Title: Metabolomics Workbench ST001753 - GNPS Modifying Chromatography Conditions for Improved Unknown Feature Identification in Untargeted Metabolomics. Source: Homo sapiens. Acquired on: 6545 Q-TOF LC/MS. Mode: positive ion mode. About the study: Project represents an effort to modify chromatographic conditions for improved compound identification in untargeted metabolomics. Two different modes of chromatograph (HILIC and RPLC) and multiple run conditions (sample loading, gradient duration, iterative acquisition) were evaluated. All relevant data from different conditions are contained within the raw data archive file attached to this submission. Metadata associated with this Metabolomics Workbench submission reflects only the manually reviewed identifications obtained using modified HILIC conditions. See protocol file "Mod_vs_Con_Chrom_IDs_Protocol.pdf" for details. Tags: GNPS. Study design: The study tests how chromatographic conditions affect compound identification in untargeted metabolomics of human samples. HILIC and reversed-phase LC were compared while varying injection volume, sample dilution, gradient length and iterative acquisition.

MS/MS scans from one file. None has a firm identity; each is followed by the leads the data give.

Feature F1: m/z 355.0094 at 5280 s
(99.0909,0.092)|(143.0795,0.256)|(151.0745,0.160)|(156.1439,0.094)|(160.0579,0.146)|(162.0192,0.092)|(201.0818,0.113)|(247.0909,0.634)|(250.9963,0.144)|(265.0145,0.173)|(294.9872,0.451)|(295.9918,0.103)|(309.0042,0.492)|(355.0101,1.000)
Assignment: Precursor loses CH2O2 to 309.0042, C2H4O2 to 294.9872. By mass alone: 99.0909 C5H11N2+.

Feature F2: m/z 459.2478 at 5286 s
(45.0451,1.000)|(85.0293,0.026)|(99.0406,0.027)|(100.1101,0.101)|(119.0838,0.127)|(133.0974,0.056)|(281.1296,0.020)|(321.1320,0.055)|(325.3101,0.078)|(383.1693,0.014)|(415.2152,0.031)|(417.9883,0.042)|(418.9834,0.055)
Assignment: Candidate ion formulas, none certain: C25H35N2O6+ 0.12.

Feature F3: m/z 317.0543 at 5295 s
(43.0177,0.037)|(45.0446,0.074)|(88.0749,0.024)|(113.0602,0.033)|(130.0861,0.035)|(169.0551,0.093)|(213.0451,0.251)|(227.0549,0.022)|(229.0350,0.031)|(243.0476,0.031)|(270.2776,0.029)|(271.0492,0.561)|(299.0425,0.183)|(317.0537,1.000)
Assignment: Candidate ion formulas, none certain: C10H13N4O6S+ 0.47. Precursor loses H2O to 299.0425, CH2O2 to 271.0492. By mass alone: 43.0177 C2H3O+.

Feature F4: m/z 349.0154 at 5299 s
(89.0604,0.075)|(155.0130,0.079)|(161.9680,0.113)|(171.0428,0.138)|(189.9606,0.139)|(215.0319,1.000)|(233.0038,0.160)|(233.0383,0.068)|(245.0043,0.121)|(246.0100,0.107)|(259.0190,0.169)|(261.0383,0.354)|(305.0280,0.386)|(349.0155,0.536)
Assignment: Candidate ion formulas, none certain: C11H13N2O7S2+ 0.23. Precursor loses CO2 to 305.0280. By mass alone: 89.0604 C4H9O2+.

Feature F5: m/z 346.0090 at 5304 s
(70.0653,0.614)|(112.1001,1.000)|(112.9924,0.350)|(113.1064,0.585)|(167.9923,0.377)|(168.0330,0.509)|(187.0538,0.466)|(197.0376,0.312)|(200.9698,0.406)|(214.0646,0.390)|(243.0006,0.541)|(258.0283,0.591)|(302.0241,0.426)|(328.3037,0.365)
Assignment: By mass alone: 113.1064 C6H13N2+, 70.0653 C4H8N+. Commonly read as 70.0653 (proline immonium), though other structures fit.

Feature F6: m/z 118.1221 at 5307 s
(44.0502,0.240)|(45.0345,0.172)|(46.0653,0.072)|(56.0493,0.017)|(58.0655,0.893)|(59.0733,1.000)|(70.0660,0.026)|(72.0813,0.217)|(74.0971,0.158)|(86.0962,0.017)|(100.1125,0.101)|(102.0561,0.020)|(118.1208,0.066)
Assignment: [M+H]+ of C6H15NO, probably N,N-Diethylethanolamine, CCN(CC)CCO. Likely class: Organonitrogen compounds. (p = 0.80).
Peak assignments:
100.1125 C6H14N+ (loss of H2O)
74.0971 C4H12N+ (loss of C2H4O)
72.0813 C4H10N+ (loss of C2H6O)
58.0655 C3H8N+ (loss of C3H8O)
46.0653 C2H8N+ (loss of C4H8O)
45.0345 C2H5O+ (loss of C4H11N)
44.0502 C2H6N+ (loss of C4H10O)
Structure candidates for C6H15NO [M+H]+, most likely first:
N,N-Diethylethanolamine, CCN(CC)CCO: 0.80
something else: 0.20

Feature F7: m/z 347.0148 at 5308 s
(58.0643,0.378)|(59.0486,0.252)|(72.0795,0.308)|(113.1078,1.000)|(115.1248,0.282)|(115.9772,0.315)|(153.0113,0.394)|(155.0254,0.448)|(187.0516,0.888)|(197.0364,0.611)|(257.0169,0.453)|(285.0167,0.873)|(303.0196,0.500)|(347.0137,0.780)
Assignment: By mass alone: 113.1078 C6H13N2+, 72.0795 C4H10N+, 59.0486 C3H7O+, 58.0643 C3H8N+.

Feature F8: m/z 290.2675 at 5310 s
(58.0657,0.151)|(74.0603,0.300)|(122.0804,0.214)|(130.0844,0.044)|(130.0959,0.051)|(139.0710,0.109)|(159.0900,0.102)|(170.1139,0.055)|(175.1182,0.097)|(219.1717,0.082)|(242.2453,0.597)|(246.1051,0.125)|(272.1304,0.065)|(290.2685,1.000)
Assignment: Composition C16H36NO3+; not identified further. A better scan would help confirm this. (p = 0.91).
Peak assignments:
290.2685 C16H36NO3+ (precursor)
242.2453 C15H32NO+ (loss of CH4O2)
122.0804 C4H12NO3+
74.0603 C3H8NO+
58.0657 C3H8N+

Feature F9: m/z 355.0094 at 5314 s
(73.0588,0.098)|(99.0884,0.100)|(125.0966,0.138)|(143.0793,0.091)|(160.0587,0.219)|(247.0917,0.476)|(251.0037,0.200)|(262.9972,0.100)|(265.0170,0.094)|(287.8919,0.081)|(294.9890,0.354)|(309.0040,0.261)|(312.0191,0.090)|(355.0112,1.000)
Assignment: Precursor loses CH2O2 to 309.0040, C2H4O2 to 294.9890.

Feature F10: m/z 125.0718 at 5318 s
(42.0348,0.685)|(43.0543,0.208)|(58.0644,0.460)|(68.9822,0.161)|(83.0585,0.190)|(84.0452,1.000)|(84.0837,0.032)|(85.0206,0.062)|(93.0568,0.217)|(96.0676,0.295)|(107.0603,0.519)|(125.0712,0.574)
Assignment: Best ion formula, uncertain: C6H9N2O+. (p = 0.88).
Peak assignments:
125.0712 C6H9N2O+ (precursor)
107.0603 C6H7N2+ (loss of H2O)
84.0452 C4H6NO+ (loss of C2H3N)
58.0644 C3H8N+ (loss of C3HNO)
43.0543 C3H7+ (loss of C3H2N2O)
42.0348 C2H4N+ (loss of C4H5NO)

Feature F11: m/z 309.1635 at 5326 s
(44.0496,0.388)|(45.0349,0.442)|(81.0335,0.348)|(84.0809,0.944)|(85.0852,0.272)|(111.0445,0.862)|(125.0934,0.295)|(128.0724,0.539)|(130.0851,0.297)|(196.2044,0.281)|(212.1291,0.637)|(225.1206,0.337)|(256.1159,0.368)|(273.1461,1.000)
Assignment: [M+H]+ of C12H24N2O7; best candidate, uncertain: fructosyl-lysine, NC(CCCCNCC(=O)C(O)C(O)C(O)CO)C(=O)O. (p = 0.58).
Peak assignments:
273.1461 C12H21N2O5+ (loss of 2 H2O)
256.1159 C12H18NO5+ (loss of 2 H2O + NH3)
212.1291 C11H18NO3+ (loss of CH7NO4)
130.0851 C6H12NO2+
111.0445 C6H7O2+
84.0809 C5H10N+
81.0335 C5H5O+
45.0349 C2H5O+
44.0496 C2H6N+
Structure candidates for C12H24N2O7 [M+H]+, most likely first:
fructosyl-lysine, NC(CCCCNCC(=O)C(O)C(O)C(O)CO)C(=O)O: 0.58
something else: 0.42

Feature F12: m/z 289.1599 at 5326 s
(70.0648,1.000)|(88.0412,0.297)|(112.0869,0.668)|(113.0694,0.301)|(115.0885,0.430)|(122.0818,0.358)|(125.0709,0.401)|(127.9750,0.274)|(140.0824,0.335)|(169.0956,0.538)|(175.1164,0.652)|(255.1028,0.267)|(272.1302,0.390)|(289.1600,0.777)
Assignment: Candidate ion formulas, none certain: C13H25N2O3S+ 0.11. By mass alone: 70.0648 C4H8N+. Commonly read as 70.0648 (proline immonium), though other structures fit.

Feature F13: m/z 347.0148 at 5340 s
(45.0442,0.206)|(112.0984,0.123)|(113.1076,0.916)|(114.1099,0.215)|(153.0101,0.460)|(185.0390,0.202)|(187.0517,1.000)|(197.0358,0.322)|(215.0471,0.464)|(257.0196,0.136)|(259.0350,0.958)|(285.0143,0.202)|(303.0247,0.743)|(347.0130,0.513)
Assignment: Precursor loses CO2 to 303.0247. By mass alone: 113.1076 C6H13N2+.

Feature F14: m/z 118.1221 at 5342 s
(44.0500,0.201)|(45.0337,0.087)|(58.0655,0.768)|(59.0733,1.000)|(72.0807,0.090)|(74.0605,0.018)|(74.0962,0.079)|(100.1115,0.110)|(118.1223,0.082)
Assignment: [M+H]+ of C6H15NO, probably N,N-Diethylethanolamine, CCN(CC)CCO. Likely class: Organonitrogen compounds. (p = 0.80).
Peak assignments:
118.1223 C6H16NO+ (precursor)
100.1115 C6H14N+ (loss of H2O)
74.0962 C4H12N+ (loss of C2H4O)
72.0807 C4H10N+ (loss of C2H6O)
58.0655 C3H8N+ (loss of C3H8O)
45.0337 C2H5O+ (loss of C4H11N)
44.0500 C2H6N+ (loss of C4H10O)
Structure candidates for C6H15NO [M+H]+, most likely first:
N,N-Diethylethanolamine, CCN(CC)CCO: 0.80
something else: 0.20

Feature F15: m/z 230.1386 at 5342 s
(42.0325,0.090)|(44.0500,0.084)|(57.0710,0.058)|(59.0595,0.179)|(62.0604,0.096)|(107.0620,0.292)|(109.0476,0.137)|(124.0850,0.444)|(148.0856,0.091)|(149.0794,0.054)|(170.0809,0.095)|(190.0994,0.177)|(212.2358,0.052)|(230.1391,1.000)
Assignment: Composition C12H16N5+; not identified further. A better scan would help confirm this.
